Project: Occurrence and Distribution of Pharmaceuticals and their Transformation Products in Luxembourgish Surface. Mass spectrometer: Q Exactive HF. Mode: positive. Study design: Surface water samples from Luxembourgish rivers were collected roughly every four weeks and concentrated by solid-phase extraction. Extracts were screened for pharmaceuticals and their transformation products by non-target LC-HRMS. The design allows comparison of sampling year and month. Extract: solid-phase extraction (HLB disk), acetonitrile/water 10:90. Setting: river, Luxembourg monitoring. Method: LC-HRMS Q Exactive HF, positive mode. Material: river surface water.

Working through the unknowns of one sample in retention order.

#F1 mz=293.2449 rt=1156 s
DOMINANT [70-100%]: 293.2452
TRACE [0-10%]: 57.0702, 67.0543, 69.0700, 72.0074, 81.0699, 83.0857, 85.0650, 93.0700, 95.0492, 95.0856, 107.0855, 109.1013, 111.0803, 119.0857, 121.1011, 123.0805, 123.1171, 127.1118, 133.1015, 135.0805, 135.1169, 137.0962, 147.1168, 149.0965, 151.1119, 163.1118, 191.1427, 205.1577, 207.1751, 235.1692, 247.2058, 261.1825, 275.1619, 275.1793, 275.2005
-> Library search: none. Formula: undetermined. By mass alone: 127.1118 C8H15O+, 93.0700 C7H9+, 85.0650 C5H9O+, 83.0857 C6H11+, 81.0699 C6H9+, 72.0074 C2H2NO2+, 69.0700 C5H9+, 67.0543 C5H7+, 57.0702 C4H9+.

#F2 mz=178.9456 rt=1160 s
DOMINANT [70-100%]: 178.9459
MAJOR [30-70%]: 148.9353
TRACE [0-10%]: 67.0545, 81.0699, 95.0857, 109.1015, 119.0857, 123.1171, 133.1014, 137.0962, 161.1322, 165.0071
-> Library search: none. Formula: undetermined. Losses from the precursor: CH2O to 148.9353.

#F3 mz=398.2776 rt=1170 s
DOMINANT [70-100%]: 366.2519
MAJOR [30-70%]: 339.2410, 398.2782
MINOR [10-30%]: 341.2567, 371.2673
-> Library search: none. Formula: undetermined. Losses from the precursor: HCN to 371.2673, CH4O to 366.2519.

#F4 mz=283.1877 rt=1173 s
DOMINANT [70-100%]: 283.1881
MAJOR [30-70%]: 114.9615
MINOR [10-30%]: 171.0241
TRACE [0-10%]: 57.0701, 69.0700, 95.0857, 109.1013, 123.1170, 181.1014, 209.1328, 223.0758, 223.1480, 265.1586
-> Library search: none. Formula: undetermined. By mass alone: 57.0701 C4H9+.

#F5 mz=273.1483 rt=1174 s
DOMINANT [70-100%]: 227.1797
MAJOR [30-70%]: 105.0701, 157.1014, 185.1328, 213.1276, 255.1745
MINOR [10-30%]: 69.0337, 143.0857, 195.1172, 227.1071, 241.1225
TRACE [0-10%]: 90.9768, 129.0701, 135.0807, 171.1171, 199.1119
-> Composition C17H21O3+; not identified further.
Fragment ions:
69.0337 C4H5O+
105.0701 C8H9+
129.0701 C10H9+
135.0807 C9H11O+
143.0857 C11H11+
157.1014 C12H13+
171.1171 C13H15+
185.1328 C14H17+
195.1172 C15H15+
199.1119 C14H15O+
213.1276 C15H17O+
227.1071 C15H15O2+
241.1225 C16H17O2+

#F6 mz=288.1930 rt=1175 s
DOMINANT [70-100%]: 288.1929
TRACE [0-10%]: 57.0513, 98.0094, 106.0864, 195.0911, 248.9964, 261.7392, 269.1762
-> Composition C16H27NNaO2+; not identified further. This ion alone may not settle the call.

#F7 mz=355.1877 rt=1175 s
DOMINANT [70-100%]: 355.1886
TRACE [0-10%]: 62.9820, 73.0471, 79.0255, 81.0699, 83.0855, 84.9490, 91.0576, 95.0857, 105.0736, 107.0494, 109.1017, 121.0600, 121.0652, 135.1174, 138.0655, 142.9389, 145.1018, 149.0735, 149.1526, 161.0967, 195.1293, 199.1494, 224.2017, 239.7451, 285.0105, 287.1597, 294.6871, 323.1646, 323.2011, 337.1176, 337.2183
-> Ion formula probably C20H28NaO4+.

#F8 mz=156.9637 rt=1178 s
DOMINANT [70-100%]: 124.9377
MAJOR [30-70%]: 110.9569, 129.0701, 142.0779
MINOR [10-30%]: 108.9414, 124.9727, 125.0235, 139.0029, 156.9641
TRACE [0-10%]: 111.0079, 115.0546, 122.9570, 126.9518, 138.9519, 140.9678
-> Reads as inorganic or metal-containing ion.

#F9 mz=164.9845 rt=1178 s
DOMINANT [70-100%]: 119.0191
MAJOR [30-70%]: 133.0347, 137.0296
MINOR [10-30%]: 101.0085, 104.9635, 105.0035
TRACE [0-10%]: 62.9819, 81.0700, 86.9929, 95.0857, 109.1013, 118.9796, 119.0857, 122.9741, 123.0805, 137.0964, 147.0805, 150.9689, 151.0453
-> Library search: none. Formula: undetermined. Losses from the precursor: C2H4O2 to 104.9635.

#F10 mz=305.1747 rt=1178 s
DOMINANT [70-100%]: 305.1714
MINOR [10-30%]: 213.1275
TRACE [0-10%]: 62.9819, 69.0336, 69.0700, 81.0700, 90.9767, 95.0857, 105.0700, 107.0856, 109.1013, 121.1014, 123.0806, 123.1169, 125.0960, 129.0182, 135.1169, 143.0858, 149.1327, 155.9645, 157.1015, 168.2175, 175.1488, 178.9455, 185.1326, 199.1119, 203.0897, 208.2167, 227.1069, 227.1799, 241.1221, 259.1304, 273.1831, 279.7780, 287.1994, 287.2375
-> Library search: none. Ranked ion formulas (unconfirmed): C18H25O4+ (score 0.25, explains 75%). By mass alone: 157.1015 C12H13+, 149.1327 C11H17+, 143.0858 C11H11+, 135.1169 C10H15+, 123.1169 C9H15+, 123.0806 C8H11O+, 121.1014 C9H13+, 109.1013 C8H13+, 107.0856 C8H11+, 105.0700 C8H9+, 95.0857 C7H11+, 81.0700 C6H9+, 69.0700 C5H9+, 69.0336 C4H5O+.

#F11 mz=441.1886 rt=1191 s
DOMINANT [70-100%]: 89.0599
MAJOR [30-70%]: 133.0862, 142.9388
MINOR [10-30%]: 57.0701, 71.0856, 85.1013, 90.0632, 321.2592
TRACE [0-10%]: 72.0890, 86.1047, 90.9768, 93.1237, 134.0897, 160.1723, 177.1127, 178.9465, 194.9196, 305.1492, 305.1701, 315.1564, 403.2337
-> Ion formula probably C23H30NaO7+.
Fragment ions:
57.0701 C4H9+
71.0856 C5H11+
85.1013 C6H13+
89.0599 C4H9O2+
133.0862 C6H13O3+
177.1127 C8H17O4+
315.1564 C17H24NaO4+

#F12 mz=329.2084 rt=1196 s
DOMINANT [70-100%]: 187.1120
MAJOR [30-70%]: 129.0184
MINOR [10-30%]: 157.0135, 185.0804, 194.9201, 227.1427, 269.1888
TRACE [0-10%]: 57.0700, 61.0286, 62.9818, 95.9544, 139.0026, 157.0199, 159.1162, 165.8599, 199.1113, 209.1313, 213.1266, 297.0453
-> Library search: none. Formula: undetermined. By mass alone: 157.0135 C6H5O5+, 61.0286 C2H5O2+, 57.0700 C4H9+.

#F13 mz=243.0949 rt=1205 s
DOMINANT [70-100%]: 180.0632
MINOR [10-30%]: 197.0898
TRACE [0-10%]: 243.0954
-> C8H14F3N2O3+; most likely C8H13F3N2O3 as [M+H]+. No structure assigned. Likely class: Carboxylic acids and derivatives.
Ranked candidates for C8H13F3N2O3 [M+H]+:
N(6)-trifluoroacetyl-lysine, NC(CCCCNC(=O)C(F)(F)F)C(=O)O (0.27)
not listed (0.73)
Fragment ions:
180.0632 C7H9F3NO+
197.0898 C7H12F3N2O+
243.0954 C8H14F3N2O3+ precursor

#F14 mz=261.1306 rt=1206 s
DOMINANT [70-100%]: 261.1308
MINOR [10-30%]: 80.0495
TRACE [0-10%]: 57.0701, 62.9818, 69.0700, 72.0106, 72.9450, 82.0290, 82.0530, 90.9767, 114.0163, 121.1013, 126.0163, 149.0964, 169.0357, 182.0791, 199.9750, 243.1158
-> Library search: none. Formula: undetermined. By mass alone: 149.0964 C10H13O+, 121.1013 C9H13+, 82.0290 C4H4NO+, 80.0495 C5H6N+, 69.0700 C5H9+, 57.0701 C4H9+.

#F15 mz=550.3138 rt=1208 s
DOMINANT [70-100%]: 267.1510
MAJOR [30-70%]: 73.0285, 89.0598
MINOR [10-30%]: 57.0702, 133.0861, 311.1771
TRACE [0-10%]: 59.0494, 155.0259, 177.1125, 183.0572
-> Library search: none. Ranked ion formulas (unconfirmed): C26H49NO9P+ (score 0.66, explains 96%). Top candidate: [M+H]+ of C26H48NO9P. Assuming C26H49NO9P+: assigned ions: 311.1771 C17H28O3P+, 177.1125 C8H17O4+, 133.0861 C6H13O3+, 89.0598 C4H9O2+, 73.0285 C3H5O2+, 59.0494 C3H7O+, 57.0702 C4H9+.
